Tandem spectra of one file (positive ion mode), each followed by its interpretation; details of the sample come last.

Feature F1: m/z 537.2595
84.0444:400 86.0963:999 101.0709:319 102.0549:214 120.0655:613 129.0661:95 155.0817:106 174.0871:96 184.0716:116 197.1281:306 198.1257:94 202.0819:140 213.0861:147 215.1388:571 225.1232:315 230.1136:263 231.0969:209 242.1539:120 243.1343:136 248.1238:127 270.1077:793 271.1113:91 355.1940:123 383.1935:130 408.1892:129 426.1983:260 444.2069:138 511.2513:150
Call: Fragments with one fitting formula: 174.0871 C6H12N3O3+, 155.0817 C7H11N2O2+, 129.0661 C5H9N2O2+, 120.0655 C4H10NO3+, 102.0549 C4H8NO2+, 101.0709 C4H9N2O+, 86.0963 C5H12N+, 84.0444 C4H6NO+. No confident formula. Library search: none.

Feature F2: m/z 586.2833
84.0443:382[C4H6NO+] 86.0964:999[C5H12N+] 101.0709:333[C4H9N2O+] 102.0550:163[C4H8NO2+] 120.0654:516[C4H10NO3+] 129.0658:113[C5H9N2O2+] 155.0817:215[C7H11N2O2+] 172.1087:144[C7H14N3O2+] 197.1284:190[C10H17N2O2+] 212.1030:186[C9H14N3O3+] 213.0860:162[C9H13N2O4+] 215.1386:434[C10H19N2O3+] 225.1237:239[C11H17N2O3+] 226.1210:112[C13H14N4+•] 230.1133:363[C9H16N3O4+] 231.0963:236[C7H13N5O4+•] 242.1494:149[C11H20N3O3+] 243.1342:127 248.1237:170[C9H18N3O5+] 283.1423:112[C15H17N5O+•] 339.1657:140 352.1605:116 396.1882:242[C17H26N5O6+] 397.1839:135[C18H27N3O7+•] 398.1668:360[C16H24N5O7+] 414.1966:126[C17H28N5O7+] 515.2458:121[C21H35N6O9+] 550.2584:197
Call: Tentative composition C24H40N7O10+. Estimated probability 0.77.
Ranked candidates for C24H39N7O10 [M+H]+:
  CCC(C)C(NC(=O)C(N)CCC(N)=O)C(=O)NC(CC(=O)O)C(=O)N1CCCC1C(=O)NC(CC(N)=O)C(=O)O 0.10
  other 0.90

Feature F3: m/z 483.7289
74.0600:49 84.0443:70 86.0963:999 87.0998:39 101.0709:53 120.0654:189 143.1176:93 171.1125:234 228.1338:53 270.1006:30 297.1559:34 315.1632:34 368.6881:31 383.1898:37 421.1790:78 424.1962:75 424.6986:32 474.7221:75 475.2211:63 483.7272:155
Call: Fragments with one fitting formula: 171.1125 C8H15N2O2+, 143.1176 C7H15N2O+, 120.0654 C4H10NO3+, 101.0709 C4H9N2O+, 86.0963 C5H12N+, 84.0443 C4H6NO+. No confident formula. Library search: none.

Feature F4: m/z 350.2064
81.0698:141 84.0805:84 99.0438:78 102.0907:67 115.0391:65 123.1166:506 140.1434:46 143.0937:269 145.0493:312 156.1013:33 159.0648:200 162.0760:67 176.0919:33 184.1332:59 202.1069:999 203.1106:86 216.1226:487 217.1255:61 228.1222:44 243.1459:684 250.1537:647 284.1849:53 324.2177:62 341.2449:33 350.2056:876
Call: Fragments with one fitting formula: 162.0760 C6H12NO4+, 159.0648 C7H11O4+, 145.0493 C6H9O4+, 123.1166 C9H15+, 115.0391 C5H7O3+, 99.0438 C5H7O2+, 84.0805 C5H10N+, 81.0698 C6H9+. No confident formula. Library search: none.

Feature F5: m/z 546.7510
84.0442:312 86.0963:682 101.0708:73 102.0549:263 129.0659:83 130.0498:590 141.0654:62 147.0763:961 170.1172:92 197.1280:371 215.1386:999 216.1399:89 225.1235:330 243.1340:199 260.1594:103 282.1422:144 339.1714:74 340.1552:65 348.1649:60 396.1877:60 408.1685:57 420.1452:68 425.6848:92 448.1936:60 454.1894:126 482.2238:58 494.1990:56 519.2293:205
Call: Fragments with one fitting formula: 170.1172 C9H16NO2+, 147.0763 C5H11N2O3+, 141.0654 C6H9N2O2+, 130.0498 C5H8NO3+, 129.0659 C5H9N2O2+, 102.0549 C4H8NO2+, 101.0708 C4H9N2O+, 86.0963 C5H12N+, 84.0442 C4H6NO+. No confident formula. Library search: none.

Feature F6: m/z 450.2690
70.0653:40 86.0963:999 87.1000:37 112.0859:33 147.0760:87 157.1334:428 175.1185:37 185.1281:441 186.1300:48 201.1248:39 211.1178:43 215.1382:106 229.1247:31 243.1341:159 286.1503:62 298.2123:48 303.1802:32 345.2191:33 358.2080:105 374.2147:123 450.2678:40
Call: Fragments with one fitting formula: 157.1334 C8H17N2O+, 147.0760 C5H11N2O3+, 86.0963 C5H12N+. No confident formula. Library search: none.

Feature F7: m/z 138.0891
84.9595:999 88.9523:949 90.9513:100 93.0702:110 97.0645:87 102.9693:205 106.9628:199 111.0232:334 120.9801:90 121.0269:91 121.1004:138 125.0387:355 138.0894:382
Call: Fragments with one fitting formula: 97.0645 C6H9O+. No confident formula. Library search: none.

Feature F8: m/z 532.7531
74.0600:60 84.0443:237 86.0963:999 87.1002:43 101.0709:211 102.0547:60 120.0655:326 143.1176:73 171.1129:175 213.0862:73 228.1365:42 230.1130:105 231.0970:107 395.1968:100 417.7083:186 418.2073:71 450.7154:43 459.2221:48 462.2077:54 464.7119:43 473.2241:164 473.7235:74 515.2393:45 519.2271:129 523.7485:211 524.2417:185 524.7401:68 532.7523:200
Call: Fragments with one fitting formula: 171.1129 C8H15N2O2+, 143.1176 C7H15N2O+, 120.0655 C4H10NO3+, 102.0547 C4H8NO2+, 101.0709 C4H9N2O+, 86.0963 C5H12N+, 84.0443 C4H6NO+, 74.0600 C3H8NO+. No confident formula. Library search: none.

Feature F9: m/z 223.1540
59.0493:871[C3H7O+] 84.9597:299 90.9474:102 102.9704:39 103.0753:999[C5H11O2+] 104.9498:65 105.9348:72 106.9426:38 107.9490:32 127.9547:53 134.9610:36 135.0415:58 144.9583:36 144.9909:47 145.9673:142 147.1008:70[C7H15O3+] 149.0233:71 149.9609:107 162.9974:135 163.0280:68 163.9752:166 167.9720:52 177.9649:372 177.9897:54 191.0241:60 191.9822:45 195.9771:115 205.0837:80
Call: [M+H]+ of C10H22O5; a weak lead is Tetraglyme, COCCOCCOCCOCCOC or something close to it. Estimated probability 0.69.
Ranked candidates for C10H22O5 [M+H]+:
  Tetraglyme, COCCOCCOCCOCCOC 0.25
  other 0.75

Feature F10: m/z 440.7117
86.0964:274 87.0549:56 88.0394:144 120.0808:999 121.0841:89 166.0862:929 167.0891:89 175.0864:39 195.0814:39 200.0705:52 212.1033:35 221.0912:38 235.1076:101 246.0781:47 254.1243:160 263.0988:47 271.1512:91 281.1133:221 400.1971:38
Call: Fragments with one fitting formula: 166.0862 C9H12NO2+, 120.0808 C8H10N+, 88.0394 C3H6NO2+, 87.0549 C3H7N2O+, 86.0964 C5H12N+. No confident formula. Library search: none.

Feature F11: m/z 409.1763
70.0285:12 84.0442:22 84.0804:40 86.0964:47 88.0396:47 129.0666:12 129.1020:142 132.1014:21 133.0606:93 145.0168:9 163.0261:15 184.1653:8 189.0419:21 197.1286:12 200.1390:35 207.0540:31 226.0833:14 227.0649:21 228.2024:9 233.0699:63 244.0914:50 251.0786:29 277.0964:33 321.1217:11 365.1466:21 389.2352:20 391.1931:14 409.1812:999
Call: Fragments with one fitting formula: 132.1014 C6H14NO2+, 129.1020 C6H13N2O+, 88.0396 C3H6NO2+, 86.0964 C5H12N+, 84.0804 C5H10N+, 84.0442 C4H6NO+, 70.0285 C3H4NO+. No confident formula. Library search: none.

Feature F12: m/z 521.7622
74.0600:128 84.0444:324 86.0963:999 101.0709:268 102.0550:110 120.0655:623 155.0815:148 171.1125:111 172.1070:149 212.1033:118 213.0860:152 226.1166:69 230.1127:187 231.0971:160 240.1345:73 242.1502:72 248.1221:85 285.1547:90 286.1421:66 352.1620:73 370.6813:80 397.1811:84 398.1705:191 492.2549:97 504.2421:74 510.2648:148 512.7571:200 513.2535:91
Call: Fragments with one fitting formula: 171.1125 C8H15N2O2+, 155.0815 C7H11N2O2+, 120.0655 C4H10NO3+, 102.0550 C4H8NO2+, 101.0709 C4H9N2O+, 86.0963 C5H12N+, 84.0444 C4H6NO+, 74.0600 C3H8NO+. No confident formula. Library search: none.

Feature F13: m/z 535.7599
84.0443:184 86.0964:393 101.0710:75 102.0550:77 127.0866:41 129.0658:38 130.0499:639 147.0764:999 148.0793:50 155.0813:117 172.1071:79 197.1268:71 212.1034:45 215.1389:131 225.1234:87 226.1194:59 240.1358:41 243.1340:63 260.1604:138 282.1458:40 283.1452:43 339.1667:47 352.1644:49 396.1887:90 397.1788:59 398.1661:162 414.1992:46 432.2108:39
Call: Fragments with one fitting formula: 155.0813 C7H11N2O2+, 147.0764 C5H11N2O3+, 130.0499 C5H8NO3+, 102.0550 C4H8NO2+, 101.0710 C4H9N2O+, 86.0964 C5H12N+, 84.0443 C4H6NO+. No confident formula. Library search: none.

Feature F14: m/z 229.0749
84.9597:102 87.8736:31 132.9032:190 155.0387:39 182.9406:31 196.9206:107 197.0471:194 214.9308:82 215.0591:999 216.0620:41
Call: Reads as metal adduct ion. Estimated probability 0.57.

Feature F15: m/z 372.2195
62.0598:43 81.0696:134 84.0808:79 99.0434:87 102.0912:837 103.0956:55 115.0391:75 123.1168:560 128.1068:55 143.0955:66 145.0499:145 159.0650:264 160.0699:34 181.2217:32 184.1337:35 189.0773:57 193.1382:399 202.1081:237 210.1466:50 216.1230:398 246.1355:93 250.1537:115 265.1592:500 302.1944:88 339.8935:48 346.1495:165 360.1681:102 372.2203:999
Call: Fragments with one fitting formula: 159.0650 C7H11O4+, 145.0499 C6H9O4+, 128.1068 C7H14NO+, 123.1168 C9H15+, 115.0391 C5H7O3+, 102.0912 C5H12NO+, 84.0808 C5H10N+, 81.0696 C6H9+, 62.0598 C2H8NO+. No confident formula. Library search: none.

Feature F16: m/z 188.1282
67.0541:32 83.0854:83[C6H11+] 84.9598:54 92.9496:50 97.1011:169[C7H13+] 107.0855:187[C8H11+] 124.1119:73[C8H14N+] 125.0960:264[C8H13O+] 135.0802:188[C9H11O+] 142.1225:193[C8H16NO+] 152.1066:80[C9H14NO+] 153.0906:156[C9H13O2+] 170.1174:999[C9H16NO2+] 173.9947:46 174.9970:48
Call: [M+H]+ of C9H17NO3; best candidate, uncertain: 9-amino-9-oxononanoic acid, NC(=O)CCCCCCCC(=O)O. Estimated probability 0.52.
Ranked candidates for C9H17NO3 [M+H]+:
  9-amino-9-oxononanoic acid, NC(=O)CCCCCCCC(=O)O 0.52
  8-amino-7-oxononanoic acid, CC(N)C(=O)CCCCCC(=O)O 0.07
  8-amino-2-methyl-8-oxooctanoic acid, CC(CCCCCC(N)=O)C(=O)O 0.05
  other 0.36

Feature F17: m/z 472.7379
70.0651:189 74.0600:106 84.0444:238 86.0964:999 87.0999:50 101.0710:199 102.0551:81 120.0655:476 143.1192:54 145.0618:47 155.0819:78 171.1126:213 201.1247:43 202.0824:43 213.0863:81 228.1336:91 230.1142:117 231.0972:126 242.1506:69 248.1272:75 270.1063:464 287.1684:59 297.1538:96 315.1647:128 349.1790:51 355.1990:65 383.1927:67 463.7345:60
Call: Fragments with one fitting formula: 171.1126 C8H15N2O2+, 120.0655 C4H10NO3+, 102.0551 C4H8NO2+, 101.0710 C4H9N2O+, 86.0964 C5H12N+, 84.0444 C4H6NO+, 74.0600 C3H8NO+, 70.0651 C4H8N+. No confident formula. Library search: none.

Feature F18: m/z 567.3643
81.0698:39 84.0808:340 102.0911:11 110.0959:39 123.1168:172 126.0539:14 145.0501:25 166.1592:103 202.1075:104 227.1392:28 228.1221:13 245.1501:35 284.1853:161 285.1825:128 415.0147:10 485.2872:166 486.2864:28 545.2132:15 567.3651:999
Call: Fragments with one fitting formula: 166.1592 C11H20N+, 123.1168 C9H15+, 110.0959 C7H12N+, 84.0808 C5H10N+, 81.0698 C6H9+. No confident formula. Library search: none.

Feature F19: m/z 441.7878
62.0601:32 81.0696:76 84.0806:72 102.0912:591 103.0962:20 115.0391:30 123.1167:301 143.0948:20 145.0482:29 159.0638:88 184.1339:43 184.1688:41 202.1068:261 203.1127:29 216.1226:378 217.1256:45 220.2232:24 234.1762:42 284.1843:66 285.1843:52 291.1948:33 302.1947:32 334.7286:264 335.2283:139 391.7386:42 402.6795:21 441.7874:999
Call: Fragments with one fitting formula: 123.1167 C9H15+, 115.0391 C5H7O3+, 102.0912 C5H12NO+, 84.0806 C5H10N+, 81.0696 C6H9+, 62.0601 C2H8NO+. No confident formula. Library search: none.
